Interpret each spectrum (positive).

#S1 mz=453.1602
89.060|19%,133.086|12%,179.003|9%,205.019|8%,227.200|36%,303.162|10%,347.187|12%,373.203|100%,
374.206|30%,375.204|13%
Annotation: Neutral losses: SO3 to 373.203. Small ions: 133.086 C6H13O3+, 89.060 C4H9O2+. Commonly read as 89.060 (polyethylene glycol unit), though other structures fit. No formula scored well. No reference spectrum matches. RT = 5.3 min

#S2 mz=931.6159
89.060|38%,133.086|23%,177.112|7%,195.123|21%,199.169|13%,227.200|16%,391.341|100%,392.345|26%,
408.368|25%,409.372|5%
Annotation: Small ions: 133.086 C6H13O3+, 89.060 C4H9O2+. Commonly read as 133.086 (polyethylene glycol unit), 89.060 (polyethylene glycol unit), though other structures fit. No formula scored well. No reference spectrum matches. RT = 6.0 min

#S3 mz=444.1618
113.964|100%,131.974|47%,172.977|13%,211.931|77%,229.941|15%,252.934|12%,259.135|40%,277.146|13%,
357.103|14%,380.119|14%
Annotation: No formula scored well. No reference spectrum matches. RT = 5.0 min

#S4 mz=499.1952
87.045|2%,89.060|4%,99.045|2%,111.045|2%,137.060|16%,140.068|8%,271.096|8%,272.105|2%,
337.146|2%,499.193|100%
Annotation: Ion C25H32NaO9+, likely [M+Na]+ of C25H32O9; structure open. This scan alone may not settle the call. RT = 2.2 min.
Fragment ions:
  89.060: C4H9O2+
  137.060: C8H9O2+
  271.096: C16H15O4+
  272.105: C16H16O4+•
  499.193: C25H32NaO9+ (precursor)

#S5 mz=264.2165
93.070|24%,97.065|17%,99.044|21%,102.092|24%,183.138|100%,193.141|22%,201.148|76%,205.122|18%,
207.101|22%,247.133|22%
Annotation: Ion formula probably C13H30NO4+. RT = 1.9 min

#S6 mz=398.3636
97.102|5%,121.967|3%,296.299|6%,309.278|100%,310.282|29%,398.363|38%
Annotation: Ranked ion formulas (unconfirmed): C24H48NO3+ 0.14. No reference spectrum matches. RT = 7.5 min

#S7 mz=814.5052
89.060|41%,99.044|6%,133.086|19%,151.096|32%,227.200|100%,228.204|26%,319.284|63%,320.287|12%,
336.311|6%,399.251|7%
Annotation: Small ions: 151.096 C6H15O4+, 133.086 C6H13O3+, 99.044 C5H7O2+, 89.060 C4H9O2+. Commonly read as 133.086 (polyethylene glycol unit), 89.060 (polyethylene glycol unit), though other structures fit. No formula scored well. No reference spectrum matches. RT = 5.3 min

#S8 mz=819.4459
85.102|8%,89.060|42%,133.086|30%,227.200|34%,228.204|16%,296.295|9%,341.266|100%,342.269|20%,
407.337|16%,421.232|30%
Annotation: Small ions: 133.086 C6H13O3+, 89.060 C4H9O2+, 85.102 C6H13+. Commonly read as 133.086 (polyethylene glycol unit), 89.060 (polyethylene glycol unit), though other structures fit. No formula scored well. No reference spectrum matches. RT = 5.3 min

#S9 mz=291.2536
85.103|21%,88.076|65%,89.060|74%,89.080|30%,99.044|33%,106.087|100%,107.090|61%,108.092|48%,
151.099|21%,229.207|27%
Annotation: Small ions: 89.060 C4H9O2+, 88.076 C4H10NO+. Commonly read as 89.060 (polyethylene glycol unit), though other structures fit. No formula scored well. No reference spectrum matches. RT = 4.9 min

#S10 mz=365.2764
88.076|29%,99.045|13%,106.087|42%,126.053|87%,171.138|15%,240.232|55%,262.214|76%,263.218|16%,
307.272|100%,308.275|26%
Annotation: Small ions: 171.138 C10H19O2+, 106.087 C4H12NO2+, 99.045 C5H7O2+, 88.076 C4H10NO+. No formula scored well. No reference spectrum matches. RT = 4.6 min

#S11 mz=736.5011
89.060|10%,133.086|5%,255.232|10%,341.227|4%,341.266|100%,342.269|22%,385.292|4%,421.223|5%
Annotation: Small ions: 133.086 C6H13O3+, 89.060 C4H9O2+. No formula scored well. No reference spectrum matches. RT = 5.3 min

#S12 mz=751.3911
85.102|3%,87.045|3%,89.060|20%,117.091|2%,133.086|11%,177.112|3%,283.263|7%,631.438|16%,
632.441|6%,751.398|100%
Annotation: Small ions: 133.086 C6H13O3+, 117.091 C6H13O2+, 89.060 C4H9O2+, 87.045 C4H7O2+, 85.102 C6H13+. Commonly read as 133.086 (polyethylene glycol unit), 89.060 (polyethylene glycol unit), though other structures fit. No formula scored well. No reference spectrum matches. RT = 5.5 min

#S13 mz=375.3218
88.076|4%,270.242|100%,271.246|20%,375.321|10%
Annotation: [M+H]+ of C20H42N2O4; a weak lead is CCCCCCCCCCCC(=O)N(CCO)CCN(CCO)CCO or something close to it. RT = 4.2 min.
Candidates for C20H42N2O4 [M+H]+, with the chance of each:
  CCCCCCCCCCCC(=O)N(CCO)CCN(CCO)CCO, p=0.51
  something else, p=0.49
Fragment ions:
  270.242: C16H32NO2+ loss of C4H11NO2
  375.321: C20H43N2O4+ (precursor)

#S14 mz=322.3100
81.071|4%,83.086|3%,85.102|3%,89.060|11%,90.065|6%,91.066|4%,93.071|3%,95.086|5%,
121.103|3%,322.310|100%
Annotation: Composition C21H40NO+; not identified further. This ion alone may not settle the call. RT = 5.3 min

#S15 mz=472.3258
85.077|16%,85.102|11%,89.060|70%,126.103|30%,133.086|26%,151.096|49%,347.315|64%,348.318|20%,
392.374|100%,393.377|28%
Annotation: Small ions: 133.086 C6H13O3+, 126.103 C6H12N3+, 89.060 C4H9O2+, 85.102 C6H13+, 85.077 C4H9N2+. Commonly read as 133.086 (polyethylene glycol unit), 89.060 (polyethylene glycol unit), though other structures fit. No formula scored well. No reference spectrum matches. RT = 5.9 min

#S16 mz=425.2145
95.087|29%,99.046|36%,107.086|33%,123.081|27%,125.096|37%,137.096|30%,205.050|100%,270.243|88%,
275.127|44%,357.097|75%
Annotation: Small ions: 137.096 C9H13O+, 125.096 C8H13O+, 123.081 C8H11O+, 107.086 C8H11+. No formula scored well. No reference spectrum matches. RT = 4.1 min

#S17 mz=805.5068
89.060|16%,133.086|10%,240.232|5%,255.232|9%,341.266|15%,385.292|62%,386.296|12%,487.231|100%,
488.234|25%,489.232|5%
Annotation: Small ions: 133.086 C6H13O3+, 89.060 C4H9O2+. Commonly read as 89.060 (polyethylene glycol unit), though other structures fit. No formula scored well. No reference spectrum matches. RT = 5.3 min

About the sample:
Listed for the study as a whole: Homo sapiens, environmental samples
Instrument: Orbitrap (Q-Exactive)
Study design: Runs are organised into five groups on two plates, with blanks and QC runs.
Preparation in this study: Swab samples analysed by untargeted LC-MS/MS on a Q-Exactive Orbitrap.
This injection: material: swab
Repository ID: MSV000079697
